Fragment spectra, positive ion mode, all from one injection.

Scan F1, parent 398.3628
[95.0851;1 99.0435;1 107.0864;1 109.1005;1 121.1003;2 123.1161;1 309.2784;100 [C20H37O2+ (C4H11NO lost)] 310.2814;24 311.2833;4 398.3609;11 [C24H48NO3+ (precursor)]]
[M]+ of C24H48NO3; a weak lead is CCCCCCCCC=CCCCCCCCC(=O)OCC[N+](C)(C)CCO or something close to it. Estimated probability 0.58. Retention 8.1 min.
Chance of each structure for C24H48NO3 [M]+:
CCCCCCCCC=CCCCCCCCC(=O)OCC[N+](C)(C)CCO 58%
something else 42%

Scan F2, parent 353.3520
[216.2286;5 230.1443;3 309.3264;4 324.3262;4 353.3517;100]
Tentative composition C22H45N2O+. A better scan would help confirm this. Retention 8.2 min.

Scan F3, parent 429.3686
[309.2793;9 [C20H37O2+] 310.3102;100 [C20H40NO+] 311.3125;23 312.3183;3]
[M+H]+ of C24H48N2O4; probably CCCCCCCCCCCCCCCCCC(=O)NCCN(CCO)CC(=O)O or a near isomer. Estimated probability 0.75. Retention 8.3 min.
Chance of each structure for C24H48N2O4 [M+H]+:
CCCCCCCCCCCCCCCCCC(=O)NCCN(CCO)CC(=O)O 75%
something else 25%

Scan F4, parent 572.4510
[215.1277;88 [C11H19O4+] 216.1303;14 283.2629;100 [C18H35O2+] 284.2667;27 285.2658;4 572.4526;26 [C32H62NO7+ (precursor)]]
Tentative composition C32H62NO7+. Estimated probability 0.67. Retention 8.4 min.
Chance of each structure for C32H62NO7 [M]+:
CCCCCCCCCCCCCCCC(=O)OCC[N+](C)(CCO)CCOC(=O)CCCCCCCC(=O)O (in silico) 14%
something else 86%

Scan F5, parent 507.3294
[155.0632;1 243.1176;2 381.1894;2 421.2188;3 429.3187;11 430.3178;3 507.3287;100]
Ion formula C29H47O7+; adduct and structure open. A better scan would help confirm this. Retention 8.5 min.

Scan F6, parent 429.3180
[311.2932;20 [C20H39O2+] 312.2964;4 324.3254;2 429.3178;100 [C22H46NaO6+ (precursor)]]
[M+Na]+ of C22H46O6; probably Laureth-5, CCCCCCCCCCCCOCCOCCOCCOCCOCCO or a near isomer. Likely class: Organooxygen compounds. Another ion of the same compound would help confirm this. Estimated probability 0.75. Retention 8.7 min.

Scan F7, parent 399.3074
[311.2944;48 [C20H39O2+ (CH5NaO3 lost)] 312.2966;8 399.3080;100 [C21H44NaO5+ (precursor)]]
[M+Na]+ of C21H44O5; a weak lead is 2-[2-[2-(2-tridecan-7-yloxyethoxy)ethoxy]ethoxy]ethanol, CCCCCCC(CCCCCC)OCCOCCOCCOCCO or something close to it. Likely class: Organooxygen compounds. Another ion of the same compound would help confirm this. Estimated probability 0.51. Retention 8.9 min.

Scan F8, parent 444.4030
[311.2933;100 [C20H39O2+] 312.2975;21 313.3012;3 325.3072;2 444.4014;11 [C26H54NO4+ (precursor)]]
Tentative composition C26H54NO4+. Estimated probability 0.68. Retention 8.9 min.
Chance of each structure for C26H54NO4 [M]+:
CCCCCCCCCCCCCCCCCC(=O)OCC[N+](C)(C)CCOCCO (in silico) 11%
something else 89%

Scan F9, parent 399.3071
[311.2935;34 [C20H39O2+ (CH5NaO3 lost)] 312.2962;5 399.3067;100 [C21H44NaO5+ (precursor)]]
[M+Na]+ of C21H44O5; a weak lead is 2-[2-[2-(2-tridecan-7-yloxyethoxy)ethoxy]ethoxy]ethanol, CCCCCCC(CCCCCC)OCCOCCOCCOCCO or something close to it. Another ion of the same compound would help confirm this. Estimated probability 0.51. Retention 8.9 min.

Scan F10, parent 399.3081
[311.2930;39 [C20H39O2+ (CH5NaO3 lost)] 312.2974;8 399.3073;100 [C21H44NaO5+ (precursor)]]
[M+Na]+ of C21H44O5; a weak lead is 2-[2-[2-(2-tridecan-7-yloxyethoxy)ethoxy]ethoxy]ethanol, CCCCCCC(CCCCCC)OCCOCCOCCOCCO or something close to it. Another ion of the same compound would help confirm this. Estimated probability 0.51. Retention 9.0 min.

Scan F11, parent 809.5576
[133.0854;2 [C6H13O3+] 427.2080;5 809.5590;100 [C40H82NaO14+ (precursor)]]
Likely formula C40H82O14 ([M+Na]+, ion C40H82NaO14+). Likely class: Organooxygen compounds. Another ion of the same compound would help confirm this. Estimated probability 0.87. Retention 9.4 min.

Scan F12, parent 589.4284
[411.3614;7 [C29H47O+] 412.3646;3 589.4277;100 [C32H61O9+ (precursor)]]
Tentative composition C32H61O9+. A better scan would help confirm this. Estimated probability 0.80. Retention 9.5 min.
Chance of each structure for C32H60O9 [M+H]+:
C=C(C)C(=O)OCCOCCOCCOCCOCCOCCOC(=O)CCCCCCCCCCCCCCC 16%
something else 84%

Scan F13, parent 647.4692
[133.0866;5 [C6H13O3+] 166.0882;2 645.4136;2 647.4703;100 [C33H68NaO10+ (precursor)]]
Likely formula C33H68O10 ([M+Na]+, ion C33H68NaO10+). A better scan would help confirm this. Estimated probability 0.72. Retention 10.0 min.
Chance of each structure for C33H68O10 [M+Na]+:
CCCCCCCCCCCCCCCOCCOCCOCCOCCOCCOCCOCCOCCOCCO 17%
CCCCCCCCCCCCOCC(C)OCC(C)OCC(C)OCCOCCOCCOCCOCCOCCO 7%
CCCCCCCCCCCCCOCCOCCOCCOCCOCCOCCOCCOCCOCCOCC 6%
something else 70%

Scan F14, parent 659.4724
[133.0860;16 144.0770;10 166.0879;11 177.1106;9 232.1305;6 283.2633;5 [C18H35O2+] 659.4696;100 [C34H68NaO10+ (precursor)]]
[M+Na]+ of C34H68O10; a weak lead is CCCCCCCCCCCCCCCCCC(=O)OCCOCCOCCOCCOCCOCCOCCOCCO or something close to it. A better scan would help confirm this. Estimated probability 0.62. Retention 10.8 min.
Chance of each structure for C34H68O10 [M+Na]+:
CCCCCCCCCCCCCCCCCC(=O)OCCOCCOCCOCCOCCOCCOCCOCCO 62%
something else 38%

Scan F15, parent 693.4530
[171.1024;5 [C9H15O3+] 211.0924;7 [C9H16NaO4+] 212.0976;4 227.1278;5 228.1308;3 437.2155;9 [C21H34NaO8+] 438.2173;3 483.3676;4 505.3466;23 506.3539;9 690.5134;3 691.4387;6 691.5064;4 693.4514;100 [C37H66NaO10+ (precursor)]]
Tentative composition C37H66NaO10+. Retention 10.9 min.

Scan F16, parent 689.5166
[309.2764;3 [C20H37O2+] 687.4918;1 689.5172;100 [C38H74O8P+ (precursor)]]
[M+H]+ of C38H73O8P; a weak lead is CCCCCCC=CCCCCCCCC(=O)OC(COC(=O)CCCCCCCCCCCCCCC)COP(=O)(O)OCCC or something close to it. A better scan would help confirm this. Estimated probability 0.53. Retention 11.3 min.
Chance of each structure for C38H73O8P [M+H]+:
CCCCCCC=CCCCCCCCC(=O)OC(COC(=O)CCCCCCCCCCCCCCC)COP(=O)(O)OCCC 53%
something else 47%

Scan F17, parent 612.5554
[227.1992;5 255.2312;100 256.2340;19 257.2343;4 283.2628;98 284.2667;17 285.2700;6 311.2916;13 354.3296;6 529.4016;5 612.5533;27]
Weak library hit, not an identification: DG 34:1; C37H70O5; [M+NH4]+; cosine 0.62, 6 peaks. Formula: undetermined. Retention 11.3 min.

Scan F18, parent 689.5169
[281.2430;1 309.2820;2 [C20H37O2+] 689.5173;100 [C38H74O8P+ (precursor)]]
[M+H]+ of C38H73O8P; a weak lead is CCCCCCC=CCCCCCCCC(=O)OC(COC(=O)CCCCCCCCCCCCCCC)COP(=O)(O)OCCC or something close to it. A better scan would help confirm this. Estimated probability 0.53. Retention 11.3 min.
Chance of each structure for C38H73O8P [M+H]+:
CCCCCCC=CCCCCCCCC(=O)OC(COC(=O)CCCCCCCCCCCCCCC)COP(=O)(O)OCCC 53%
something else 47%

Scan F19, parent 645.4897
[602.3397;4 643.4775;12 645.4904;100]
Tentative composition C34H70NaO9+. Another ion of the same compound would help confirm this. Retention 11.4 min.

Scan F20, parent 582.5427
[227.2002;12 [C14H27O2+] 255.2310;100 [C16H31O2+] 256.2351;17 282.2778;7 [C18H36NO+] 283.2630;91 [C18H35O2+] 284.2672;22 311.2933;15 [C20H39O2+] 566.5485;6 580.6648;6 582.5431;27 [C36H72NO4+ (precursor)]]
Tentative composition C36H72NO4+. Likely class: Fatty Acyls. Estimated probability 0.82. Retention 11.4 min.

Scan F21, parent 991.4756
[280.1458;4 [C17H18N3O+] 366.1788;5 991.4772;100 [C52H68N6NaO12+ (precursor)]]
Likely formula C52H68N6O12 ([M+Na]+, ion C52H68N6NaO12+). Another ion of the same compound would help confirm this. Estimated probability 0.73. Retention 11.8 min.

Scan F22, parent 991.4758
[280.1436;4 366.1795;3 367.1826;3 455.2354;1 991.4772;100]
Likely formula C52H68N6O12 ([M+Na]+, ion C52H68N6NaO12+). Another ion of the same compound would help confirm this. Estimated probability 0.73. Retention 11.8 min.

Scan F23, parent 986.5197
[280.1429;72 281.1448;14 310.1132;5 366.1799;100 367.1834;26 368.1928;5 410.2054;6 454.2305;9 498.2573;12 969.4913;6 [C52H69N6O12+ (NH3 lost)] 970.4996;5 [C51H68N7O12+ (CH4 lost)]]
[M+NH4]+ of C52H68N6O12; a weak lead is CC(C)(C)c1cc(CCC(=O)OCCOCCOCCOCCOCCOCCOCCOC(=O)CCc2cc(-n3nc4ccccc4n3)c(O)c(C(C)(C)C)c2)cc(-n2nc3ccccc3n2)c1O or something close to it. Estimated probability 0.51. Retention 11.8 min.
Chance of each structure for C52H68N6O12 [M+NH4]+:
CC(C)(C)c1cc(CCC(=O)OCCOCCOCCOCCOCCOCCOCCOC(=O)CCc2cc(-n3nc4ccccc4n3)c(O)c(C(C)(C)C)c2)cc(-n2nc3ccccc3n2)c1O 36%
CC(C)(C)c1cc(CCC(=O)OCCOCCOCCOCCOCCOCCOCCOC(=O)CCc2cc(-n3n4c5ccccc5n34)c(O)c(C(C)(C)C)c2)cc(-n2n3c4ccccc4n23)c1O 12%
something else 52%

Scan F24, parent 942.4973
[280.1447;75 [C17H18N3O+] 281.1490;27 310.1188;10 322.1588;7 366.1811;100 367.1843;26 368.1896;6 410.2090;9 454.2350;8 455.2354;4 498.2597;10 542.2897;4 925.4667;10 [C50H65N6O11+ (NH3 lost)] 926.4673;7 [C49H64N7O11+ (CH4 lost)]]
Tentative composition C50H68N7O11+. Estimated probability 0.67. Retention 11.9 min.
Chance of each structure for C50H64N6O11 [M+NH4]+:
CC(C)(C)c1cc(CCC(=O)OCCOCCOCCOCCOCCOCCOC(=O)CCc2cc(-n3n4c5ccccc5n34)c(O)c(C(C)(C)C)c2)cc(-n2n3c4ccccc4n23)c1O 10%
CC(C)(C)c1cc(CCC(=O)OCCOCCOCCOCCOCCOCCOC(=O)CCc2cc(-n3nc4ccccc4n3)c(O)c(C(C)(C)C)c2)cc(-n2nc3ccccc3n2)c1O 8%
something else 82%

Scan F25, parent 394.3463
[134.0964;22 [C9H12N+] 135.0984;2 322.2493;2 [C23H32N+ (piece *C(C)(C)c1ccc(Nc2ccc(C(C)(C)CC(C)(C)C)cc2)cc1)] 323.2580;4 324.2636;2 394.3460;100 [C28H44N+ (precursor)]]
Likely DODPA, CC(C)(C)CC(C)(C)c1ccc(Nc2ccc(C(C)(C)CC(C)(C)C)cc2)cc1 (C28H43N, [M+H]+). Estimated probability 0.71. Retention 12.0 min.
Chance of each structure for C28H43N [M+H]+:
DODPA, CC(C)(C)CC(C)(C)c1ccc(Nc2ccc(C(C)(C)CC(C)(C)C)cc2)cc1 71%
CCCCCC(C)(C)c1ccc(Nc2ccc(C(C)(C)CCCCC)cc2)cc1 12%
CCC(C)(C)C(C)(C)c1ccc(Nc2ccc(C(C)(C)C(C)(C)CC)cc2)cc1 4%
something else 13%

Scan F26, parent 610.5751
[255.2311;16 [C16H31O2+] 256.2333;5 283.2625;100 [C18H35O2+] 284.2664;22 285.2650;3 311.2925;19 [C20H39O2+] 312.3000;6 313.3002;2 610.5748;20 [C38H76NO4+ (precursor)]]
Tentative composition C38H76NO4+. Estimated probability 0.82. Retention 12.1 min.
Chance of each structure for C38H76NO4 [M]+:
bis(2-hexadecanoyloxyethyl)-dimethylazanium, CCCCCCCCCCCCCCCC(=O)OCC[N+](C)(C)CCOC(=O)CCCCCCCCCCCCCCC 36%
something else 64%

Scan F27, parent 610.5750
[255.2300;24 [C16H31O2+] 256.2344;6 283.2625;100 [C18H35O2+] 284.2663;21 285.2717;3 311.2927;16 [C20H39O2+] 607.5186;4 610.5717;17 [C38H76NO4+ (precursor)]]
Tentative composition C38H76NO4+. Estimated probability 0.82. Retention 12.6 min.
Chance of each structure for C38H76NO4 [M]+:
bis(2-hexadecanoyloxyethyl)-dimethylazanium, CCCCCCCCCCCCCCCC(=O)OCC[N+](C)(C)CCOC(=O)CCCCCCCCCCCCCCC 36%
something else 64%

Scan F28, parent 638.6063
[283.2623;100 [C18H35O2+] 284.2669;28 309.2770;7 [C20H37O2+] 311.2938;86 [C20H39O2+] 312.2975;19 313.2990;6 638.6065;31 [C40H80NO4+ (precursor)]]
Tentative composition C40H80NO4+. Estimated probability 0.85. Retention 13.1 min.

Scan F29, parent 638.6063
[283.2639;100 [C18H35O2+] 284.2647;31 285.2709;5 311.2937;80 [C20H39O2+] 312.2970;15 636.5011;7 638.6095;36 [C40H80NO4+ (precursor)]]
Tentative composition C40H80NO4+. Estimated probability 0.85. Retention 13.5 min.

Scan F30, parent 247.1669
[107.0602;11 [C6H7N2+] 124.0872;100 [C6H10N3+] 125.0892;8 148.0870;38 [C8H10N3+ (C4H9N3 lost)] 149.0884;3 165.1127;14 [C8H13N4+ (C4H6N2 lost)] 166.1163;1 189.1134;7 [C10H13N4+ (C2H6N2 lost)] 206.1420;1]
Tentative composition C12H19N6+. Estimated probability 0.74. Retention 14.2 min.

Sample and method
Organism listed for the study: Homo sapiens
Acquired on: maXis
Run details: material: child mattress dust; health: asthma
Data set: Mattress Dust
Tags: asthma
